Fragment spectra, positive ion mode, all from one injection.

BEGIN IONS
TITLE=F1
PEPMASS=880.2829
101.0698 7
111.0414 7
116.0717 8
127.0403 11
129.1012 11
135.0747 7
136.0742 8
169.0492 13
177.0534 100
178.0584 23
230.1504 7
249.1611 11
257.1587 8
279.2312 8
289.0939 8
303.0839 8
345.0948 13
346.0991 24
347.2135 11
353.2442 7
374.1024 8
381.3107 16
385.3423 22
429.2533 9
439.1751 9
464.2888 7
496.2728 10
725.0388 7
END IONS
Best ion formula, uncertain: C40H50NO21+. A better scan would help confirm this. It comes off at 5.4 min.

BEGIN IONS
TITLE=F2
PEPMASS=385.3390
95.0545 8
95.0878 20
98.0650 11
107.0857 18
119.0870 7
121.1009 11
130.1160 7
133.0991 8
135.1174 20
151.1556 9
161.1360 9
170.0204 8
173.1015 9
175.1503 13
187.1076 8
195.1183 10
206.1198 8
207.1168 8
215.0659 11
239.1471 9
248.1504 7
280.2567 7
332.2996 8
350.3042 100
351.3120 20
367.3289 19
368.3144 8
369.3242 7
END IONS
Best ion formula, uncertain: C22H45N2O3+. Estimated probability 0.63. It comes off at 5.4 min.
Peaks: 107.0857 C8H11+; 121.1009 C9H13+; 135.1174 C10H15+; 187.1076 C8H15N2O3+; 350.3042 C22H40NO2+ (loss of H2O + NH3); 368.3144 C22H42NO3+ (loss of NH3)

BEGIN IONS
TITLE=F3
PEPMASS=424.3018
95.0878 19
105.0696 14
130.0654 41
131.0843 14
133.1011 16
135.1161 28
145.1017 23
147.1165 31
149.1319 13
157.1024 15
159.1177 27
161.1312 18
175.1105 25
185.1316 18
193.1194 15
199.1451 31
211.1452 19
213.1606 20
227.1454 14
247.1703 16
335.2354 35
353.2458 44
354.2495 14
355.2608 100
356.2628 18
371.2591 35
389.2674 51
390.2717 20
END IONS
The ion is C24H42NO5+. Estimated probability 1.00. It comes off at 5.4 min.
Peaks: 105.0696 C8H9+; 133.1011 C10H13+; 135.1161 C10H15+; 145.1017 C11H13+; 147.1165 C11H15+; 149.1319 C11H17+; 159.1177 C12H15+; 185.1316 C14H17+; 247.1703 C16H23O2+; 335.2354 C24H31O+ (loss of H11NO4); 353.2458 C24H33O2+ (loss of H9NO3); 371.2591 C24H35O3+ (loss of 2 H2O + NH3); 389.2674 C24H37O4+ (loss of H2O + NH3)

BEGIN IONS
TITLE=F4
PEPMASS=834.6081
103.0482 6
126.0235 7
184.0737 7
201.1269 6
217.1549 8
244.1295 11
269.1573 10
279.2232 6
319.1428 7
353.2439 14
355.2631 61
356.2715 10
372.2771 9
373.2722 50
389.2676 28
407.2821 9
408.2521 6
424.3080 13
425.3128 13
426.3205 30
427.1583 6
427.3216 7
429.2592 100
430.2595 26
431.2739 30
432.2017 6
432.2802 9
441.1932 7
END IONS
Best ion formula, uncertain: C48H84NO10+. This ion alone may not settle the call. Estimated probability 0.56. It comes off at 5.4 min.
Peaks: 201.1269 C14H17O+; 355.2631 C24H35O2+; 356.2715 C24H36O2+•; 372.2771 C20H38NO5+; 373.2722 C24H37O3+; 389.2676 C24H37O4+; 408.2521 C26H34NO3+; 424.3080 C24H42NO5+; 425.3128 C21H45O8+; 426.3205 C24H44NO5+; 427.1583 C20H27O10+; 429.2592 C33H33+; 430.2595 C25H36NO5+; 431.2739 C33H35+; 432.2017 C23H30NO7+

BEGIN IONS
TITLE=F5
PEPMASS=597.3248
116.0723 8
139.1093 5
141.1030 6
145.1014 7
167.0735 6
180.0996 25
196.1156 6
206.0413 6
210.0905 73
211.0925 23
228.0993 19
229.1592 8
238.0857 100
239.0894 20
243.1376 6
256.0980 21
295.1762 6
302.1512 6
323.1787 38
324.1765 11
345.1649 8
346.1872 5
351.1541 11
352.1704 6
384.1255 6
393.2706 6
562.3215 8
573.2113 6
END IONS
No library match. No formula scored well. Fragments with one fitting formula: 145.1014 C11H13+, 141.1030 C7H13N2O+. It comes off at 5.5 min.

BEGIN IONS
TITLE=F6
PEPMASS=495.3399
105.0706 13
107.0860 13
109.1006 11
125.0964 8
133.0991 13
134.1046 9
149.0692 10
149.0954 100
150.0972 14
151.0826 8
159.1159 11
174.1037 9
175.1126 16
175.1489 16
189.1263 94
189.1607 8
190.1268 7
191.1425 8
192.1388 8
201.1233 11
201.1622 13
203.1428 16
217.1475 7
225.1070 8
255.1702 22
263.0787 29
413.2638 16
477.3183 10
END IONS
Best ion formula, uncertain: C27H47N2O6+. A better scan would help confirm this. Estimated probability 0.81. It comes off at 5.5 min.
Peaks: 105.0706 C8H9+; 107.0860 C8H11+; 109.1006 C8H13+; 125.0964 C8H13O+; 149.0954 C10H13O+; 159.1159 C12H15+; 175.1126 C12H15O+; 175.1489 C13H19+; 189.1263 C13H17O+; 189.1607 C9H21N2O2+; 191.1425 C13H19O+; 192.1388 C12H18NO+; 201.1233 C9H17N2O3+; 203.1428 C14H19O+; 225.1070 C7H17N2O6+; 255.1702 C13H23N2O3+; 263.0787 C13H13NO5+•; 413.2638 C21H37N2O6+ (loss of C6H10)

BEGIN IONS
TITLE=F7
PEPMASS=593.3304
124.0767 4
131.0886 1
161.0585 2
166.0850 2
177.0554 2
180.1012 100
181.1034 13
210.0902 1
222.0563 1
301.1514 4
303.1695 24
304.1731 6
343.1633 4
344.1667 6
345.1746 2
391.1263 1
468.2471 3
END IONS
[M+H]+ of C33H44N4O6; best candidate, uncertain: Urobilinogen, CCC1=C(C)C(Cc2[nH]c(Cc3[nH]c(CC4NC(=O)C(C)=C4CC)c(C)c3CCC(=O)O)c(CCC(=O)O)c2C)NC1=O. Estimated probability 0.64. It comes off at 5.5 min.
Possible structures for C33H44N4O6 [M+H]+ (probability): Urobilinogen, CCC1=C(C)C(Cc2[nH]c(Cc3[nH]c(CC4NC(=O)C(C)=C4CC)c(C)c3CCC(=O)O)c(CCC(=O)O)c2C)NC1=O 64%; CCC1=C(C)C(Cc2[nH]c(Cc3[nH]c(CC4NC(=O)C(CC)=C4C)c(C)c3CCC(=O)O)c(CCC(=O)O)c2C)NC1=O 6%; other 30%
Peaks: 124.0767 C7H10NO+; 180.1012 C10H14NO2+; 301.1514 C12H21N4O5+; 303.1695 C17H23N2O3+; 344.1667 C23H22NO2+

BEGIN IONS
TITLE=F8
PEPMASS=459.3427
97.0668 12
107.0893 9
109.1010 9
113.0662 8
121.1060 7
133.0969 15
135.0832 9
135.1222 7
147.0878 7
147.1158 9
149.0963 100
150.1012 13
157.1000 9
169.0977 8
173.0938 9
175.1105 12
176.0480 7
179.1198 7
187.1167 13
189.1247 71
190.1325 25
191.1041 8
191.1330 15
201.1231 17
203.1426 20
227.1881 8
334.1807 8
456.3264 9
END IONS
Best ion formula, uncertain: C29H47O4+. Much of the strong signal is not assigned to this ion. It comes off at 5.5 min.

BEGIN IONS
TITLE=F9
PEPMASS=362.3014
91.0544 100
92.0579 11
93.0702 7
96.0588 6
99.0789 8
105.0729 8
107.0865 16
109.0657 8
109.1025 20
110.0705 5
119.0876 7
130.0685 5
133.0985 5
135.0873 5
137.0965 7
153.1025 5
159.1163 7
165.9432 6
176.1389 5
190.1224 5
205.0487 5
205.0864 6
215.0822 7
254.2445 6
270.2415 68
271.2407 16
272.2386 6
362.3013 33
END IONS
Best ion formula, uncertain: C23H40NO2+. Estimated probability 0.52. It comes off at 5.6 min.
Peaks: 91.0544 C7H7+; 93.0702 C7H9+; 107.0865 C8H11+; 109.0657 C7H9O+; 137.0965 C9H13O+; 159.1163 C12H15+; 190.1224 C12H16NO+; 270.2415 C16H32NO2+ (loss of C7H8); 271.2407 C20H31+ (loss of C3H9NO2); 272.2386 C19H30N+ (loss of C4H10O2); 362.3013 C23H40NO2+ (precursor)

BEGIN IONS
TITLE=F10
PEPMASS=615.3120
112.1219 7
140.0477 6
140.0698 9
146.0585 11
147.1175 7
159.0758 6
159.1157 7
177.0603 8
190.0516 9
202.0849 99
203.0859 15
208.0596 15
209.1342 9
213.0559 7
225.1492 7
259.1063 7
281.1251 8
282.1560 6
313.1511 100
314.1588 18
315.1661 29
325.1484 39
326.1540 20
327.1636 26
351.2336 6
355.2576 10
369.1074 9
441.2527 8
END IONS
[M+Na]+ of C33H44N4O6; best candidate, uncertain: Urobilinogen, CCC1=C(C)C(Cc2[nH]c(Cc3[nH]c(CC4NC(=O)C(C)=C4CC)c(C)c3CCC(=O)O)c(CCC(=O)O)c2C)NC1=O. Class: Tetrapyrroles and derivatives. Estimated probability 0.51. It comes off at 5.6 min.
Possible structures for C33H44N4O6 [M+Na]+ (probability): Urobilinogen, CCC1=C(C)C(Cc2[nH]c(Cc3[nH]c(CC4NC(=O)C(C)=C4CC)c(C)c3CCC(=O)O)c(CCC(=O)O)c2C)NC1=O 51%; CCC1=C(C)C(Cc2[nH]c(Cc3[nH]c(CC4NC(=O)C(CC)=C4C)c(C)c3CCC(=O)O)c(CCC(=O)O)c2C)NC1=O 16%; other 33%
Peaks: 140.0477 C8H7NNa+; 140.0698 C7H10NO2+; 146.0585 C7H9NNaO+; 147.1175 C11H15+; 159.0758 C6H11N2O3+; 208.0596 C10H10NO4+; 213.0559 C13H9O3+; 225.1492 C13H21O3+; 325.1484 C12H22N4NaO5+; 326.1540 C23H20NO+; 327.1636 C12H24N4NaO5+; 351.2336 C24H31O2+

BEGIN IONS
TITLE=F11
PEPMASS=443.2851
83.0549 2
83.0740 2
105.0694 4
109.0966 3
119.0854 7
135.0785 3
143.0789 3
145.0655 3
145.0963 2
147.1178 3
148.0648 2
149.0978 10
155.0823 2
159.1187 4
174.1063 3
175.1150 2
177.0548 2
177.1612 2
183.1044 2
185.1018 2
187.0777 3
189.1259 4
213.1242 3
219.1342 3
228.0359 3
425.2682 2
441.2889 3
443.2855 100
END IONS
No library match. No formula scored well. Fragments with one fitting formula: 147.1178 C11H15+, 145.0963 C6H13N2O2+, 119.0854 C9H11+, 105.0694 C8H9+. It comes off at 5.7 min.

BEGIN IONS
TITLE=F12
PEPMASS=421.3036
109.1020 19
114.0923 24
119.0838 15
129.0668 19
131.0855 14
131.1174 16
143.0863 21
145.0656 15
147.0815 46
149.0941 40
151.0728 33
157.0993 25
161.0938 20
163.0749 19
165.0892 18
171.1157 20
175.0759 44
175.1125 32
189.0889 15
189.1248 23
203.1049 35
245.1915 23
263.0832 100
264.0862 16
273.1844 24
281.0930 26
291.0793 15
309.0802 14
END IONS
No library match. No formula scored well. Fragments with one fitting formula: 143.0863 C11H11+, 131.0855 C10H11+, 114.0923 C6H12NO+, 109.1020 C8H13+. It comes off at 5.7 min.

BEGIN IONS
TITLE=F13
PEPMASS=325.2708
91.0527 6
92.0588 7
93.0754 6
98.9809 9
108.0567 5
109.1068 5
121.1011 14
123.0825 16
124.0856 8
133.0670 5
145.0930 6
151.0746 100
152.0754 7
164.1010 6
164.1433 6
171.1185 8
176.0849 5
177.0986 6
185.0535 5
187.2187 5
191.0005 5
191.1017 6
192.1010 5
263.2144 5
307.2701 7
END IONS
Best ion formula, uncertain: C20H37O3+. This spectrum alone may not be enough to confirm it. Estimated probability 0.66. It comes off at 5.8 min.
Peaks: 121.1011 C9H13+; 151.0746 C9H11O2+

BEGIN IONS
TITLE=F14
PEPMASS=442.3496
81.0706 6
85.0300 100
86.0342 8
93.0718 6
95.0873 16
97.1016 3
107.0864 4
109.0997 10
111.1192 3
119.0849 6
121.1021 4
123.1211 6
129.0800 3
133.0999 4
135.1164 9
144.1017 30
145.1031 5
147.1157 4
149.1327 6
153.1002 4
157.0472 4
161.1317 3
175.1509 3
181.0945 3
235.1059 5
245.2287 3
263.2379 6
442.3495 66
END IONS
Best ion formula, uncertain: C25H48NO5+. A better scan would help confirm this. Much of the strong signal is not assigned to this ion. It comes off at 5.8 min.

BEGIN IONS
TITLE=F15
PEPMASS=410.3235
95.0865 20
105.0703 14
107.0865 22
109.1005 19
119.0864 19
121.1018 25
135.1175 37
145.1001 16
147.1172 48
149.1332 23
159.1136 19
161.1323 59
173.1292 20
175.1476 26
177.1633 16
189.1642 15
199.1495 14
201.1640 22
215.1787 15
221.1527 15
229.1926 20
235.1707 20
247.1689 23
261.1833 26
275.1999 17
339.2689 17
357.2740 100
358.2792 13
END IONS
The ion is C24H44NO4+. Class: Steroids and steroid derivatives. Estimated probability 1.00. It comes off at 5.8 min.
Peaks: 95.0865 C7H11+; 105.0703 C8H9+; 107.0865 C8H11+; 109.1005 C8H13+; 119.0864 C9H11+; 121.1018 C9H13+; 135.1175 C10H15+; 147.1172 C11H15+; 149.1332 C11H17+; 161.1323 C12H17+; 175.1476 C13H19+; 177.1633 C13H21+; 189.1642 C14H21+; 199.1495 C15H19+; 201.1640 C15H21+; 215.1787 C16H23+; 221.1527 C14H21O2+; 235.1707 C15H23O2+; 339.2689 C24H35O+ (loss of H9NO3)

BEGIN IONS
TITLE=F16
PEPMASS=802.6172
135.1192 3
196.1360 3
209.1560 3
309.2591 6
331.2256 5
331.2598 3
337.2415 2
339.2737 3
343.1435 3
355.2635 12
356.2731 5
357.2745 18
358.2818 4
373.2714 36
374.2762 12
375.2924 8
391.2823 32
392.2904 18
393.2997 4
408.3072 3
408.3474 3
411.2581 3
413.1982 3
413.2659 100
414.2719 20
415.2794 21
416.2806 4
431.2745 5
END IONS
Best ion formula, uncertain: C48H84NO8+. This ion alone may not settle the call. It comes off at 5.9 min.

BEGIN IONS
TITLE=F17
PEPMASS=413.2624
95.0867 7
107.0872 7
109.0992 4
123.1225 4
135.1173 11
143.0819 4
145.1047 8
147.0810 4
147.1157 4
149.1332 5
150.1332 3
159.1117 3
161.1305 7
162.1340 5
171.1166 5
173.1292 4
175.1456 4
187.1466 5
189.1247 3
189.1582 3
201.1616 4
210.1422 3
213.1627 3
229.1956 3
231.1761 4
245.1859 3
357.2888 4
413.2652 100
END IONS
Best ion formula, uncertain: C24H38NaO4+. It comes off at 5.9 min.

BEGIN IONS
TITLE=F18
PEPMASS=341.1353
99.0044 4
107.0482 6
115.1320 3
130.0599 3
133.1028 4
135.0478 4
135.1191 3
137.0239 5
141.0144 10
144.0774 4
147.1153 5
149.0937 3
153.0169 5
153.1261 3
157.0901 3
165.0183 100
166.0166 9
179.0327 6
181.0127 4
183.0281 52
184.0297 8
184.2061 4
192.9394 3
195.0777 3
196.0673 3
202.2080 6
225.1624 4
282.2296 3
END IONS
[M+H]+ of C20H20O5; probably 8-Prenylnaringenin, CC(C)=CCc1c(O)cc(O)c2c1OC(c1ccc(O)cc1)CC2=O or a near isomer. Estimated probability 0.74. It comes off at 5.9 min.
Possible structures for C20H20O5 [M+H]+ (probability): CC(C)=CCc1c(O)cc2c(c1O)C(=O)CC(c1cccc(O)c1)O2 15%; 8-Prenylnaringenin, CC(C)=CCc1c(O)cc(O)c2c1OC(c1ccc(O)cc1)CC2=O 12%; CC(C)=CCc1c(O)cc2c(c1O)C(=O)CC(c1ccccc1O)O2 8%; 6-Prenylnaringenin, CC(C)=CCc1c(O)cc2c(c1O)C(=O)CC(c1ccc(O)cc1)O2 4%; other 61%
Peaks: 107.0482 C7H7O+; 137.0239 C7H5O3+; 165.0183 C8H5O4+; 183.0281 C8H7O5+; 225.1624 C17H21+

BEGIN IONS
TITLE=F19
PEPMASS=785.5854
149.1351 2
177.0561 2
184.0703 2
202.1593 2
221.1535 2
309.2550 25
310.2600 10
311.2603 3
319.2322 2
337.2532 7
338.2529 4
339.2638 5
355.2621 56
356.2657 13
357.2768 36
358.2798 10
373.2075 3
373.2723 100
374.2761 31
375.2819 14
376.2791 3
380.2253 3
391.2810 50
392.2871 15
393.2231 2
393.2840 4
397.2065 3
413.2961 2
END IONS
Best ion formula, uncertain: C48H81O8+. Estimated probability 0.58. It comes off at 5.9 min.
Peaks: 337.2532 C24H33O+; 355.2621 C24H35O2+; 357.2768 C24H37O2+; 373.2723 C24H37O3+

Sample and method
Source: Mus musculus
Acquired on: maXis 4G
Preparation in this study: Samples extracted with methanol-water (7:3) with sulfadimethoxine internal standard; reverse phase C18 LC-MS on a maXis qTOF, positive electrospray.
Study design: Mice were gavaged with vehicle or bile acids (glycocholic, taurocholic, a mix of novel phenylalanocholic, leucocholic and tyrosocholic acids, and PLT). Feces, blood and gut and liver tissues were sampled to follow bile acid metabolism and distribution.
This injection: material: feces; treatment: vehicle; extract: methanol-water (7:3)
Data set: Bile acids gavage experiment
